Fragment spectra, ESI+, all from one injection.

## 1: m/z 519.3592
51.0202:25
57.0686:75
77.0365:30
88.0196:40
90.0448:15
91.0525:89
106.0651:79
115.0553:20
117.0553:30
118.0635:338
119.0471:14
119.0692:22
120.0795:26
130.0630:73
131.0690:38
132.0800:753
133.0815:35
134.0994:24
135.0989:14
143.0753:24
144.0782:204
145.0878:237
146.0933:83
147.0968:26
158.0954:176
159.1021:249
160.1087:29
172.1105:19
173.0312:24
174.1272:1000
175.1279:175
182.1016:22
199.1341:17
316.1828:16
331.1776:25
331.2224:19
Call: By mass alone: 106.0651 C7H8N+, 57.0686 C4H9+. Formula: undetermined. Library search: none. Retention time: 2.8 min.

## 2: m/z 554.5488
55.0548:150 (C4H7+)
56.0455:35
56.0582:61
57.0692:1000 (C4H9+)
58.0686:72
67.0540:190 (C5H7+)
68.0476:50
68.9968:63 (C3HO2+)
69.0685:105 (C5H9+)
70.0643:508
71.0689:103
71.0862:188 (C5H11+)
73.0257:54
81.0686:55 (C6H9+)
83.0843:124 (C6H11+)
84.0881:23
85.0607:45
85.0993:35
88.0749:583
89.0771:80
95.0808:31
97.0950:42
102.0868:149
106.0828:52
121.0618:38
165.1022:41
171.0977:46
174.1224:40
184.0893:37
218.1116:50
270.2834:25
311.2916:66 (C20H39O2+)
319.1287:24
354.1078:24
378.2273:25
531.2479:28
Call: Best ion formula, uncertain: C35H72NO3+. Retention time: 2.8 min.

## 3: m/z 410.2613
55.0536:1000 (C4H7+)
56.0567:98
67.0464:65
77.0378:47 (C6H5+)
81.0561:83
92.0491:300 (C6H6N+)
93.0563:563
105.0680:53 (C8H9+)
106.0515:78
107.0586:479 (C6H7N2+)
118.0556:51
120.0762:87
124.0172:47
133.0678:79
135.0873:210
140.0500:47 (C10H6N+)
143.0692:87
149.0125:94
150.0183:88
166.0620:53
167.0706:477
168.0777:409
169.0859:186
182.0784:55
182.0910:74
183.0890:274
184.0983:787
185.1018:195
192.0767:51
193.0786:250 (C10H13N2S+)
194.0798:326
195.0836:69
200.0499:409
201.0558:182
203.0490:57
210.0985:56
Call: Best ion formula, uncertain: C25H36N3S+. Retention time: 2.9 min.

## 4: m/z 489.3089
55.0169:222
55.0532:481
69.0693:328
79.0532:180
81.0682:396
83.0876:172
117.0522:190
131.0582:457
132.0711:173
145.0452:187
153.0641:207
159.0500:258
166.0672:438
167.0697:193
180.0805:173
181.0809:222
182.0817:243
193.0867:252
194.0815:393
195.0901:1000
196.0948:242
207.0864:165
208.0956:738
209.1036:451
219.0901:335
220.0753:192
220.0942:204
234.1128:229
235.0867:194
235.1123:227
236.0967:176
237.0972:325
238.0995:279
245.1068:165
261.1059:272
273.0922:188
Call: By mass alone: 69.0693 C5H9+, 55.0532 C4H7+, 55.0169 C3H3O+. Formula: undetermined. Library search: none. Retention time: 2.9 min.

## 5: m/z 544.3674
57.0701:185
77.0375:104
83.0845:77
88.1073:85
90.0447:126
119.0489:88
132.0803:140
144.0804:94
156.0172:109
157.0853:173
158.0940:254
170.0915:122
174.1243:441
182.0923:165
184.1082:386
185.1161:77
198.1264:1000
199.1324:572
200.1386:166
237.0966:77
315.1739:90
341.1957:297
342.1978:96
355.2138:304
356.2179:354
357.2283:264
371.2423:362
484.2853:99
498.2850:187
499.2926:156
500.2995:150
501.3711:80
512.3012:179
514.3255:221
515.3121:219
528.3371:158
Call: Best ion formula, uncertain: C38H46N3+. This scan alone may not settle the call. Some main peaks are unassigned, so the spectrum may be mixed. Retention time: 3.0 min.

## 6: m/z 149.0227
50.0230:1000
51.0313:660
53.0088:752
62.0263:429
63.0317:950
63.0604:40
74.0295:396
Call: Best ion formula, uncertain: C8H5O3+. Some main peaks are unassigned, so the spectrum may be mixed. Retention time: 3.1 min.

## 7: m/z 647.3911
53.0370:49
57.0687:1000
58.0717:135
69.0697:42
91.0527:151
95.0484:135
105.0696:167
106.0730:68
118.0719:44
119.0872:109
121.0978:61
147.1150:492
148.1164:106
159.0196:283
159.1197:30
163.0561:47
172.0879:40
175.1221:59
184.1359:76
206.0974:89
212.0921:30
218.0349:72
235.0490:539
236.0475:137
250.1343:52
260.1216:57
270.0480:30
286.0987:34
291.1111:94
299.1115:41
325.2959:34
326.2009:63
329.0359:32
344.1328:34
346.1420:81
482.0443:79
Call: By mass alone: 105.0696 C8H9+, 57.0687 C4H9+. Formula: undetermined. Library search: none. Retention time: 3.2 min.

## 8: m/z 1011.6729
55.0538:329 (C4H7+)
57.0678:191
67.0523:254
69.0680:298
71.0856:179 (C5H11+)
72.0876:121
79.0551:155 (C6H7+)
80.0584:88
81.0691:201 (C6H9+)
85.0639:86 (C5H9O+)
85.1040:91
93.0678:225
95.0475:96
95.0838:242
105.0674:120
110.0996:89
113.0942:107 (C7H13O+)
121.0987:131
139.1103:165
147.1124:90
149.0961:120 (C10H13O+)
331.1801:106
335.2144:579
336.2102:145
349.1994:1000
350.1938:307
361.2631:89
375.2463:146 (C21H36NaO4+)
389.2230:117
685.4646:595
686.4551:229
687.4605:87
699.4404:941
700.4390:450
701.4375:111
1011.6732:201 (precursor)
Call: Best ion formula, uncertain: C57H96NaO13+. Retention time: 3.2 min.

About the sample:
Organism or sample type: Antarctic bacteria
MS platform: Agilent QTOF
Dataset: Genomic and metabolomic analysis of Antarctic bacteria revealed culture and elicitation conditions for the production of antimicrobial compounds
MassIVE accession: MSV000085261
